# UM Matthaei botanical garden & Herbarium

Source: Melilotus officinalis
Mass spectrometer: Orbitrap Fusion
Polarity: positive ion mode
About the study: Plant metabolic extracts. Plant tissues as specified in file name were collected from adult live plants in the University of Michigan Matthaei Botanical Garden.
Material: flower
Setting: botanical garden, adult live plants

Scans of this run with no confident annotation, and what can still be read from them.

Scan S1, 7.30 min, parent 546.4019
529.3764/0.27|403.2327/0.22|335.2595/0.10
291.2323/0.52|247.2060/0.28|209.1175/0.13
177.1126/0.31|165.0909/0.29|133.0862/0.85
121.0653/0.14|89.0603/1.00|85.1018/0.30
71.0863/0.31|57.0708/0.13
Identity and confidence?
Tentatively CCCCCCCCCc1ccc(OCCOCCOCCOCCOCCOCCOCCO)cc1 or a related isomer (C29H52O8, [M+NH4]+). Class: Benzene and substituted derivatives.
Ranked candidates for C29H52O8 [M+NH4]+: CCCCCCCCCc1ccc(OCCOCCOCCOCCOCCOCCOCCO)cc1 (22%); CCCCCCC(C)(C)c1ccc(OCCOCCOCCOCCOCCOCCOCCO)cc1 (18%); other (60%)
Peaks: 57.0708 = C4H9+; 71.0863 = C5H11+; 85.1018 = C6H13+; 121.0653 = C8H9O+; 165.0909 = C10H13O2+; 209.1175 = C12H17O3+; 247.2060 = C17H27O+; 291.2323 = C19H31O2+; 403.2327 = C20H35O8+; 529.3764 = C29H53O8+ (loss of NH3)

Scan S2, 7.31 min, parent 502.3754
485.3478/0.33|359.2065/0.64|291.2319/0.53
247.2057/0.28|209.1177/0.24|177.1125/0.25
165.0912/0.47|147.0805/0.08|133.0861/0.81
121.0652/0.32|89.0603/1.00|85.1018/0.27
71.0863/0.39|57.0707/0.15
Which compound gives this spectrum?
Tentatively CCCCCCCCCc1ccc(OCCOCCOCCOCCOCCOCCO)cc1 or a related isomer (C27H48O7, [M+NH4]+). Class: Benzene and substituted derivatives.
Ranked candidates for C27H48O7 [M+NH4]+: CCCCCCC(C)(C)c1ccc(OCCOCCOCCOCCOCCOCCO)cc1 (21%); CCCCCCCCCc1ccc(OCCOCCOCCOCCOCCOCCO)cc1 (14%); other (65%)
Peaks: 57.0707 = C4H9+; 71.0863 = C5H11+; 85.1018 = C6H13+; 121.0652 = C8H9O+; 147.0805 = C10H11O+; 165.0912 = C10H13O2+; 209.1177 = C12H17O3+; 247.2057 = C17H27O+; 359.2065 = C18H31O7+; 485.3478 = C27H49O7+ (loss of NH3)

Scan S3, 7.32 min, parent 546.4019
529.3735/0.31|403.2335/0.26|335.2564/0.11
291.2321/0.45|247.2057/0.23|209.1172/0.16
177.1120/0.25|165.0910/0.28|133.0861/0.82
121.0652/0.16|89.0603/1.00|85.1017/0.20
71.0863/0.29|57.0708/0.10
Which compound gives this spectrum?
Tentatively CCCCCCCCCc1ccc(OCCOCCOCCOCCOCCOCCOCCO)cc1 or a related isomer (C29H52O8, [M+NH4]+). Class: Benzene and substituted derivatives.
Ranked candidates for C29H52O8 [M+NH4]+: CCCCCCCCCc1ccc(OCCOCCOCCOCCOCCOCCOCCO)cc1 (22%); CCCCCCC(C)(C)c1ccc(OCCOCCOCCOCCOCCOCCOCCO)cc1 (18%); other (60%)
Peaks: 57.0708 = C4H9+; 71.0863 = C5H11+; 85.1017 = C6H13+; 121.0652 = C8H9O+; 165.0910 = C10H13O2+; 209.1172 = C12H17O3+; 247.2057 = C17H27O+; 291.2321 = C19H31O2+; 403.2335 = C20H35O8+; 529.3735 = C29H53O8+ (loss of NH3)

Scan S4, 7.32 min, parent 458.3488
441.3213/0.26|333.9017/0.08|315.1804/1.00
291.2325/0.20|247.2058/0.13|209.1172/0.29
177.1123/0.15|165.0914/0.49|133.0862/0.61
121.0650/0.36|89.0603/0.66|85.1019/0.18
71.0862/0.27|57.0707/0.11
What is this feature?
Tentatively CCCCCCCCCc1ccc(OCCOCCOCCOCCOCCO)cc1 or a related isomer (C25H44O6, [M+NH4]+). Class: Benzene and substituted derivatives.
Ranked candidates for C25H44O6 [M+NH4]+: CCCCCCC(C)(C)c1ccc(OCCOCCOCCOCCOCCO)cc1 (28%); CCCCCCCCCc1ccc(OCCOCCOCCOCCOCCO)cc1 (14%); other (58%)
Peaks: 57.0707 = C4H9+; 71.0862 = C5H11+; 85.1019 = C6H13+; 121.0650 = C8H9O+; 165.0914 = C10H13O2+; 209.1172 = C12H17O3+; 247.2058 = C17H27O+; 315.1804 = C16H27O6+; 441.3213 = C25H45O6+ (loss of NH3)

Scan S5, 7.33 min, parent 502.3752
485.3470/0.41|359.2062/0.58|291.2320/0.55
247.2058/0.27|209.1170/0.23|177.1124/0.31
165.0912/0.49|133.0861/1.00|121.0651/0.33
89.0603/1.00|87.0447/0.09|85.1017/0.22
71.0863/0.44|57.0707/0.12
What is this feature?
Tentatively CCCCCCCCCc1ccc(OCCOCCOCCOCCOCCOCCO)cc1 or a related isomer (C27H48O7, [M+NH4]+). Class: Benzene and substituted derivatives.
Ranked candidates for C27H48O7 [M+NH4]+: CCCCCCC(C)(C)c1ccc(OCCOCCOCCOCCOCCOCCO)cc1 (21%); CCCCCCCCCc1ccc(OCCOCCOCCOCCOCCOCCO)cc1 (14%); other (65%)
Peaks: 57.0707 = C4H9+; 71.0863 = C5H11+; 85.1017 = C6H13+; 87.0447 = C4H7O2+; 121.0651 = C8H9O+; 165.0912 = C10H13O2+; 209.1170 = C12H17O3+; 247.2058 = C17H27O+; 359.2062 = C18H31O7+; 485.3470 = C27H49O7+ (loss of NH3)

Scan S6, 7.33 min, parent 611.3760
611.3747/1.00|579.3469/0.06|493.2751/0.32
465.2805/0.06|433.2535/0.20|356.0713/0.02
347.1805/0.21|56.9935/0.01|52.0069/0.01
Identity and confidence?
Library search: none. Ranked ion formulas (unconfirmed): C40H51O5+ 0.08.

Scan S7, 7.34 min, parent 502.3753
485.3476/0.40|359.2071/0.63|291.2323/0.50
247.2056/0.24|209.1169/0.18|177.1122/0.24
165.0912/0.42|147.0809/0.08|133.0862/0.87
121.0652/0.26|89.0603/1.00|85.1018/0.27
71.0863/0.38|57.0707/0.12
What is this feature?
Tentatively CCCCCCCCCc1ccc(OCCOCCOCCOCCOCCOCCO)cc1 or a related isomer (C27H48O7, [M+NH4]+). Class: Benzene and substituted derivatives.
Ranked candidates for C27H48O7 [M+NH4]+: CCCCCCC(C)(C)c1ccc(OCCOCCOCCOCCOCCOCCO)cc1 (21%); CCCCCCCCCc1ccc(OCCOCCOCCOCCOCCOCCO)cc1 (14%); other (65%)
Peaks: 57.0707 = C4H9+; 71.0863 = C5H11+; 85.1018 = C6H13+; 121.0652 = C8H9O+; 147.0809 = C10H11O+; 165.0912 = C10H13O2+; 209.1169 = C12H17O3+; 247.2056 = C17H27O+; 359.2071 = C18H31O7+; 485.3476 = C27H49O7+ (loss of NH3)

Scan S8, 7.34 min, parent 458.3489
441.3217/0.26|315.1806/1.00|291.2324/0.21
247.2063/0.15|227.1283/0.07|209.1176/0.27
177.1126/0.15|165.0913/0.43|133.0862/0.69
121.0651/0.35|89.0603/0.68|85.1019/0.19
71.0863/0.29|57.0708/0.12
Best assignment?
Tentatively CCCCCCCCCc1ccc(OCCOCCOCCOCCOCCO)cc1 or a related isomer (C25H44O6, [M+NH4]+). Class: Benzene and substituted derivatives.
Ranked candidates for C25H44O6 [M+NH4]+: CCCCCCC(C)(C)c1ccc(OCCOCCOCCOCCOCCO)cc1 (28%); CCCCCCCCCc1ccc(OCCOCCOCCOCCOCCO)cc1 (14%); other (58%)
Peaks: 57.0708 = C4H9+; 71.0863 = C5H11+; 85.1019 = C6H13+; 121.0651 = C8H9O+; 165.0913 = C10H13O2+; 209.1176 = C12H17O3+; 227.1283 = C12H19O4+; 247.2063 = C17H27O+; 315.1806 = C16H27O6+; 441.3217 = C25H45O6+ (loss of NH3)

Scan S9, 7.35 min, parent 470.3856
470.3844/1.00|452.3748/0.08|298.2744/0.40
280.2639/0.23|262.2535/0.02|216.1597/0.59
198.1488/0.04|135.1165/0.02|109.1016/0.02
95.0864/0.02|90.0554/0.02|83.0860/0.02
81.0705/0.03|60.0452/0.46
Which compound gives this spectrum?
Tentatively the lipid Cer 27:2;O4 (C27H51NO5, [M+H]+).
Peaks: 60.0452 = C2H6NO+; 81.0705 = C6H9+; 198.1488 = C11H20NO2+; 216.1597 = C11H22NO3+; 280.2639 = C18H34NO+; 298.2744 = C18H36NO2+; 452.3748 = C27H50NO4+ (loss of H2O); 470.3844 = C27H52NO5+ precursor

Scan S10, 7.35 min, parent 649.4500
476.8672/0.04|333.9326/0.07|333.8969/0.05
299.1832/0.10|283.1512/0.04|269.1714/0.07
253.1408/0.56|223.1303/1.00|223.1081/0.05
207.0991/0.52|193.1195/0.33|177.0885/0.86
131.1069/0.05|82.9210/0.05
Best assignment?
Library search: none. Ranked ion formulas (unconfirmed): C32H66NaO11+ 0.16. Low-mass fragments fit 131.1069 C7H15O2+.

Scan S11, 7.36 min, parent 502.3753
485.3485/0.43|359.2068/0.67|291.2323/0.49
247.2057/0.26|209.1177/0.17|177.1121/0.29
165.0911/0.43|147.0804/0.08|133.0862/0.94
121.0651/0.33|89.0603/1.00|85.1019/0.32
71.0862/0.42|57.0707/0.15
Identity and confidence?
Tentatively CCCCCCCCCc1ccc(OCCOCCOCCOCCOCCOCCO)cc1 or a related isomer (C27H48O7, [M+NH4]+). Class: Benzene and substituted derivatives.
Ranked candidates for C27H48O7 [M+NH4]+: CCCCCCC(C)(C)c1ccc(OCCOCCOCCOCCOCCOCCO)cc1 (21%); CCCCCCCCCc1ccc(OCCOCCOCCOCCOCCOCCO)cc1 (14%); other (65%)
Peaks: 57.0707 = C4H9+; 71.0862 = C5H11+; 85.1019 = C6H13+; 121.0651 = C8H9O+; 147.0804 = C10H11O+; 165.0911 = C10H13O2+; 209.1177 = C12H17O3+; 247.2057 = C17H27O+; 359.2068 = C18H31O7+; 485.3485 = C27H49O7+ (loss of NH3)

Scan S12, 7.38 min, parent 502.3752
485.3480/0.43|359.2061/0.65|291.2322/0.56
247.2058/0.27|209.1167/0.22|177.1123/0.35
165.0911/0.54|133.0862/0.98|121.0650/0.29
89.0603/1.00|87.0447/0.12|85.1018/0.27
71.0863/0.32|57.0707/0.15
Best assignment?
Tentatively CCCCCCCCCc1ccc(OCCOCCOCCOCCOCCOCCO)cc1 or a related isomer (C27H48O7, [M+NH4]+). Class: Benzene and substituted derivatives.
Ranked candidates for C27H48O7 [M+NH4]+: CCCCCCC(C)(C)c1ccc(OCCOCCOCCOCCOCCOCCO)cc1 (21%); CCCCCCCCCc1ccc(OCCOCCOCCOCCOCCOCCO)cc1 (14%); other (65%)
Peaks: 57.0707 = C4H9+; 71.0863 = C5H11+; 85.1018 = C6H13+; 87.0447 = C4H7O2+; 121.0650 = C8H9O+; 165.0911 = C10H13O2+; 209.1167 = C12H17O3+; 247.2058 = C17H27O+; 359.2061 = C18H31O7+; 485.3480 = C27H49O7+ (loss of NH3)

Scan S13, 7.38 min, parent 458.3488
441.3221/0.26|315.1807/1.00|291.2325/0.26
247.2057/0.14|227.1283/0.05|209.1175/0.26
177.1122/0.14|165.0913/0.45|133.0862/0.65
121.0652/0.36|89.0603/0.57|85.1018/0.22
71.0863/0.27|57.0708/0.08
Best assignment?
Tentatively CCCCCCCCCc1ccc(OCCOCCOCCOCCOCCO)cc1 or a related isomer (C25H44O6, [M+NH4]+). Class: Benzene and substituted derivatives.
Ranked candidates for C25H44O6 [M+NH4]+: CCCCCCC(C)(C)c1ccc(OCCOCCOCCOCCOCCO)cc1 (28%); CCCCCCCCCc1ccc(OCCOCCOCCOCCOCCO)cc1 (14%); other (58%)
Peaks: 57.0708 = C4H9+; 71.0863 = C5H11+; 85.1018 = C6H13+; 121.0652 = C8H9O+; 165.0913 = C10H13O2+; 209.1175 = C12H17O3+; 227.1283 = C12H19O4+; 247.2057 = C17H27O+; 315.1807 = C16H27O6+; 441.3221 = C25H45O6+ (loss of NH3)

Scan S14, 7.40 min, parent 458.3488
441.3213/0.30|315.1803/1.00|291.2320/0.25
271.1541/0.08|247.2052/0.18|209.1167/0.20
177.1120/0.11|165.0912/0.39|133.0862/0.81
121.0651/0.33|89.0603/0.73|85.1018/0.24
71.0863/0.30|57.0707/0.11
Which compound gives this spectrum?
Tentatively CCCCCCCCCc1ccc(OCCOCCOCCOCCOCCO)cc1 or a related isomer (C25H44O6, [M+NH4]+). Class: Benzene and substituted derivatives.
Ranked candidates for C25H44O6 [M+NH4]+: CCCCCCC(C)(C)c1ccc(OCCOCCOCCOCCOCCO)cc1 (28%); CCCCCCCCCc1ccc(OCCOCCOCCOCCOCCO)cc1 (14%); other (58%)
Peaks: 57.0707 = C4H9+; 71.0863 = C5H11+; 85.1018 = C6H13+; 121.0651 = C8H9O+; 165.0912 = C10H13O2+; 209.1167 = C12H17O3+; 247.2052 = C17H27O+; 271.1541 = C14H23O5+; 315.1803 = C16H27O6+; 441.3213 = C25H45O6+ (loss of NH3)

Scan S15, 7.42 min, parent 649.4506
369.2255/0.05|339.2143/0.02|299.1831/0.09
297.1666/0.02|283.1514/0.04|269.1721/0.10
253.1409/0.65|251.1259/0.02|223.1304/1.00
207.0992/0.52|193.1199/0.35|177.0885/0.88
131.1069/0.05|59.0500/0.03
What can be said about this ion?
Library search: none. Ranked ion formulas (unconfirmed): C32H66NaO11+ 0.14. Low-mass fragments fit 131.1069 C7H15O2+.

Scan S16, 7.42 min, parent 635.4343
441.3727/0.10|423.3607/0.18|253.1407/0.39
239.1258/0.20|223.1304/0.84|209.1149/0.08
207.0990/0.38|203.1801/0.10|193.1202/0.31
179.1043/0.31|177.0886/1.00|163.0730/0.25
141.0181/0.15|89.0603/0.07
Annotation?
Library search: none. No formula scored well. Low-mass fragments fit 89.0603 C4H9O2+.

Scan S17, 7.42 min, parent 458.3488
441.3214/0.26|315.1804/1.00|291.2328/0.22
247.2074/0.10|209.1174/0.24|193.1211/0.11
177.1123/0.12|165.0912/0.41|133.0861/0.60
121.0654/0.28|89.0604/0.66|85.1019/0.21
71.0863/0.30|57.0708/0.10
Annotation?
Tentatively CCCCCCCCCc1ccc(OCCOCCOCCOCCOCCO)cc1 or a related isomer (C25H44O6, [M+NH4]+). Class: Benzene and substituted derivatives.
Ranked candidates for C25H44O6 [M+NH4]+: CCCCCCC(C)(C)c1ccc(OCCOCCOCCOCCOCCO)cc1 (28%); CCCCCCCCCc1ccc(OCCOCCOCCOCCOCCO)cc1 (14%); other (58%)
Peaks: 57.0708 = C4H9+; 71.0863 = C5H11+; 85.1019 = C6H13+; 121.0654 = C8H9O+; 165.0912 = C10H13O2+; 209.1174 = C12H17O3+; 315.1804 = C16H27O6+; 441.3214 = C25H45O6+ (loss of NH3)

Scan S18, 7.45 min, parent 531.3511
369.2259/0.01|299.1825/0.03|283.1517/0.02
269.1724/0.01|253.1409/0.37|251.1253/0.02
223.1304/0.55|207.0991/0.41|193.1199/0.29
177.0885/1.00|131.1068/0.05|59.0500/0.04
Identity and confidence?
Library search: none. Ranked ion formulas (unconfirmed): C26H52NaO9+ 0.20.

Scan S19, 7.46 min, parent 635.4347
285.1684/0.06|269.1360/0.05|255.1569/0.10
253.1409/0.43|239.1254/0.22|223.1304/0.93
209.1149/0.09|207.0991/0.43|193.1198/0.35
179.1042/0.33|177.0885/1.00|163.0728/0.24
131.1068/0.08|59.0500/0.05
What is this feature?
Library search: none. No formula scored well. Low-mass fragments fit 131.1068 C7H15O2+, 59.0500 C3H7O+.

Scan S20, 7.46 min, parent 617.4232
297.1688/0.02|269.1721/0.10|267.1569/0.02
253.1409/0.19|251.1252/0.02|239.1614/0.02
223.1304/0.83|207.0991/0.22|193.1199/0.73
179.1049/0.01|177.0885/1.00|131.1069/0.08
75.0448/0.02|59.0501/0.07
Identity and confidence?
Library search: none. No formula scored well. Low-mass fragments fit 131.1069 C7H15O2+.

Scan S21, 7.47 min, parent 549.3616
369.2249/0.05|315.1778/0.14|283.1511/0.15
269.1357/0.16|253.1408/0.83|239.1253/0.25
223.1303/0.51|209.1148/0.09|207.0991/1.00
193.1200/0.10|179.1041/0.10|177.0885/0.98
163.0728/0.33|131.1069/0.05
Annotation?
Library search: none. Ranked ion formulas (unconfirmed): C26H54NaO10+ 0.09.

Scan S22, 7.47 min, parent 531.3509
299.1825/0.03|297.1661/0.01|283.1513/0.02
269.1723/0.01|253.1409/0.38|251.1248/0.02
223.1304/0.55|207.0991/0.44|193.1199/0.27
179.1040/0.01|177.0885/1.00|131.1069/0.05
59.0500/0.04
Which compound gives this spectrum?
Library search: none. Ranked ion formulas (unconfirmed): C26H52NaO9+ 0.28. Low-mass fragments fit 131.1069 C7H15O2+.

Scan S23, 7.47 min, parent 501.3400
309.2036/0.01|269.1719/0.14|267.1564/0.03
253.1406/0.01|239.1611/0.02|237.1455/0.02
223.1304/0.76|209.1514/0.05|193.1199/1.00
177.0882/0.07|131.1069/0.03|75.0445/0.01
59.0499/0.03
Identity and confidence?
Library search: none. Ranked ion formulas (unconfirmed): C25H50NaO8+ 0.23.

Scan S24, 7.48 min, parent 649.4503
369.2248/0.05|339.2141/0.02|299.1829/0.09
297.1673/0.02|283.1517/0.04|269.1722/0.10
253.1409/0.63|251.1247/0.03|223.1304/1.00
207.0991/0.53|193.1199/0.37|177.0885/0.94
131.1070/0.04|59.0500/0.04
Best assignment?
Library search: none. Ranked ion formulas (unconfirmed): C32H66NaO11+ 0.15.

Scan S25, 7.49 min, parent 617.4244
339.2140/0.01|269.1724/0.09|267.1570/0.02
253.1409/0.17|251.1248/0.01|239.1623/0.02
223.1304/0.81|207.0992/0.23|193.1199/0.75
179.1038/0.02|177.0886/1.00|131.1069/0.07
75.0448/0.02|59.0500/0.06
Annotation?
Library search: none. No formula scored well. Low-mass fragments fit 131.1069 C7H15O2+, 59.0500 C3H7O+.

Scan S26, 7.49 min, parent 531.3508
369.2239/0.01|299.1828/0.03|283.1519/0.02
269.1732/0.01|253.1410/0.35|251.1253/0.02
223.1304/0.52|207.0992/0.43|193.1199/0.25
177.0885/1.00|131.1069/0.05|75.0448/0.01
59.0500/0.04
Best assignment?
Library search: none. Ranked ion formulas (unconfirmed): C26H52NaO9+ 0.29.

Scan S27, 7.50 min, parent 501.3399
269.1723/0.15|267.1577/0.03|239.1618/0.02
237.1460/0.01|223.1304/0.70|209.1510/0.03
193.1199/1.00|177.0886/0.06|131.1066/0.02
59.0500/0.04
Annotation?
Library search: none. Ranked ion formulas (unconfirmed): C25H50NaO8+ 0.26.

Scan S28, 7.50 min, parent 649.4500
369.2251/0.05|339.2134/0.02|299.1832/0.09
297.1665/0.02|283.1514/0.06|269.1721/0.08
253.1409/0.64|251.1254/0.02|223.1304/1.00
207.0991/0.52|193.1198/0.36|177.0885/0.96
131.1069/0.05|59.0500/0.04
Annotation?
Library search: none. Ranked ion formulas (unconfirmed): C32H66NaO11+ 0.15. Low-mass fragments fit 131.1069 C7H15O2+.

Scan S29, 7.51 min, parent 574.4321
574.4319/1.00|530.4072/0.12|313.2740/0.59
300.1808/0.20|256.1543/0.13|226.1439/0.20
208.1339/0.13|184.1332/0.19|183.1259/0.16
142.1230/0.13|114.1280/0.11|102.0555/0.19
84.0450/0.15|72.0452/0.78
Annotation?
Best ion formula, uncertain: C31H60NO8+. The call may need more than this one scan.
Peaks: 184.1332 = C10H18NO2+; 208.1339 = C12H18NO2+; 226.1439 = C12H20NO3+; 256.1543 = C13H22NO4+; 300.1808 = C15H26NO5+; 313.2740 = C19H37O3+; 530.4072 = C29H56NO7+ (loss of C2H4O); 574.4319 = C31H60NO8+ precursor
